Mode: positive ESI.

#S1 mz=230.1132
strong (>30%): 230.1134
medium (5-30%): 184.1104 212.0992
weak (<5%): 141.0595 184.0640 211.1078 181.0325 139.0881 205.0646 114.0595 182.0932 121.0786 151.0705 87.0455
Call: Tentative composition C9H16N3O4+. This spectrum alone may not be enough to confirm it. tR 30 s.

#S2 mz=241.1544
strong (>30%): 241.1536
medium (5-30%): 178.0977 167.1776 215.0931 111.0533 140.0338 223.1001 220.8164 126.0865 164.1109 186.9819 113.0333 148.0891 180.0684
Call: Tentative composition C12H21N2O3+. tR 31 s.

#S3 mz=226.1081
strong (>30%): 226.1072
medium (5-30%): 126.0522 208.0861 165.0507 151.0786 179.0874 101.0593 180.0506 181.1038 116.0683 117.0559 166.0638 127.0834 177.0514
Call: Ion formula C11H16NO4+; adduct and structure open. This scan alone may not settle the call. tR 31 s.

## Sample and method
Source: Homo sapiens
Acquired on: maXis impact HD
Material: stool (fecal swab)
Extract: 90% ethanol-water
Method: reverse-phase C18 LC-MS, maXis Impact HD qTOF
Data set: American Gut Phase 1 - Metabolomics
